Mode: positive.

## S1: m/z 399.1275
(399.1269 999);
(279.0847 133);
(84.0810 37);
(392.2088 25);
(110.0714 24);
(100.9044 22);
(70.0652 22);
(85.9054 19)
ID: [M+Na]+ of C17H20N4O6: Riboflavin, Cc1cc2nc3c(=O)[nH]c(=O)nc-3n(CC(O)C(O)C(O)CO)c2cc1C. This scan alone may not settle the call. RT = 2.5 min.
Peak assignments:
m/z 70.0652 C4H8N+
m/z 84.0810 C5H10N+
m/z 110.0714 C5H8N3+
m/z 399.1269 C17H20N4NaO6+ (precursor)
Ranked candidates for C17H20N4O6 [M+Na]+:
Riboflavin, Cc1cc2nc3c(=O)[nH]c(=O)nc-3n(CC(O)C(O)C(O)CO)c2cc1C (0.92)
other (0.08)

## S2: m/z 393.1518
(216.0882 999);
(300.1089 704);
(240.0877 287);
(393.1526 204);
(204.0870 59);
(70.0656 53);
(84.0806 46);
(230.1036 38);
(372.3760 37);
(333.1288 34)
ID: Tentatively COC(=O)NC(C(=O)OC)C(O)Cc1c(C)nc2n(C)c3nc[nH]c3c(=O)n12 (C16H20N6O6, [M+H]+). RT = 2.4 min.
Peak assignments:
m/z 70.0656 C4H8N+
m/z 84.0806 C5H10N+
m/z 204.0870 C8H14NO5+
m/z 216.0882 C10H10N5O+
m/z 300.1089 C14H14N5O3+ (loss of C2H7NO3)
m/z 393.1526 C16H21N6O6+ (precursor)
Ranked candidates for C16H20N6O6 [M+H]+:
COC(=O)NC(C(=O)OC)C(O)Cc1c(C)nc2n(C)c3nc[nH]c3c(=O)n12 (0.65)
COC(=O)NC(CC(O)c1c(C)nc2n(C)c3nc[nH]c3c(=O)n12)C(=O)OC (in silico) (0.03)
other (0.32)

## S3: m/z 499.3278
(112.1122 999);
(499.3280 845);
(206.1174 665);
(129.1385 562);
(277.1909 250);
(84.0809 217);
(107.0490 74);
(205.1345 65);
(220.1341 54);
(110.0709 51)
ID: Tentatively O=C(CCc1ccccc1O)NCCCNCCCCNCCCNC(=O)CCc1ccccc1O or a related isomer (C28H42N4O4, [M+H]+). Class: Phenols. RT = 2.5 min.
Peak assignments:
m/z 84.0809 C5H10N+
m/z 107.0490 C7H7O+
m/z 110.0709 C5H8N3+
m/z 112.1122 C7H14N+
m/z 129.1385 C7H17N2+
m/z 205.1345 C12H17N2O+
m/z 206.1174 C12H16NO2+
m/z 220.1341 C13H18NO2+
m/z 277.1909 C16H25N2O2+
m/z 499.3280 C28H43N4O4+ (precursor)
Ranked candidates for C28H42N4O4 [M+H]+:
O=C(CCc1ccccc1O)NCCCNCCCCNCCCNC(=O)CCc1ccccc1O (0.17)
NCCCNCCCCN(CCCNC(=O)CCc1ccc(O)cc1)C(=O)CCc1ccc(O)cc1 (in silico) (0.07)
O=C(CCc1ccc(O)cc1)NCCCNCCCCNCCCNC(=O)CCc1ccc(O)cc1 (0.04)
other (0.72)

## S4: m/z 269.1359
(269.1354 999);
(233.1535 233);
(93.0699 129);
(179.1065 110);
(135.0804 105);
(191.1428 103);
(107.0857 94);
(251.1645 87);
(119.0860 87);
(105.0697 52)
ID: Best ion formula, uncertain: C12H22NaO5+. RT = 2.4 min.
Peak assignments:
m/z 93.0699 C7H9+
m/z 105.0697 C8H9+
m/z 107.0857 C8H11+
m/z 119.0860 C9H11+
m/z 135.0804 C9H11O+
m/z 179.1065 C11H15O2+ (loss of CH7NaO3)
m/z 269.1354 C12H22NaO5+ (precursor)

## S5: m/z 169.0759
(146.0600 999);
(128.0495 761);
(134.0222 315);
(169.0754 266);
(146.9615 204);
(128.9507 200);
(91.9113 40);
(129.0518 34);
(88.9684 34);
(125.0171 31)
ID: Likely calcium adduct ion: CaC5H13N4+. RT = 2.4 min

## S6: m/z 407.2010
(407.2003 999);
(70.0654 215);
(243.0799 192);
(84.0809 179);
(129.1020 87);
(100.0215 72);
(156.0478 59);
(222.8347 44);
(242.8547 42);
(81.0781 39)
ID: Small ions: 129.1020 C6H13N2O+, 84.0809 C5H10N+, 70.0654 C4H8N+. Often a marker: 84.0809 (lysine or pipecolate immonium), 70.0654 (proline immonium); isomers are possible. Formula candidates: C21H31N2O4S+, score 0.09. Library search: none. RT = 2.5 min

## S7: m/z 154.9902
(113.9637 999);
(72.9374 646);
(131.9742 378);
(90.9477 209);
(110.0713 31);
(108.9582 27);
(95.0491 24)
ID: Likely inorganic or metal-containing ion. RT = 2.5 min

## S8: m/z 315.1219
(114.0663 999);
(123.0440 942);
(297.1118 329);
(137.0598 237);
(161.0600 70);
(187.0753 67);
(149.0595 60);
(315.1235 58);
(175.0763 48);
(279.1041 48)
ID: Best ion formula, uncertain: C18H19O5+. This ion alone may not settle the call. RT = 2.4 min.
Peak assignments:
m/z 123.0440 C7H7O2+
m/z 137.0598 C8H9O2+
m/z 149.0595 C9H9O2+
m/z 161.0600 C10H9O2+
m/z 175.0763 C11H11O2+
m/z 187.0753 C12H11O2+
m/z 297.1118 C18H17O4+ (loss of H2O)
m/z 315.1235 C18H19O5+ (precursor)

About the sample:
Organism: Mus musculus
MS platform: Q Exactive
Preparation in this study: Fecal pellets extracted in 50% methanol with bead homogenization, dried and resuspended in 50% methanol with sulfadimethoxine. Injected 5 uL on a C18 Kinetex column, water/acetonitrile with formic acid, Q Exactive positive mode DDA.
Sample: material: feces; setting: chronic disruption of rhythms; method: C18 reverse phase, positive mode, Q Exactive; latitude and longitude as deposited: 40.10 N, 107.25 W; social defeat: SD; time: day -1; treatment: vehicle (borate-buffered saline); strain: C57BL/6N
Data set: ONR Primary - Stool
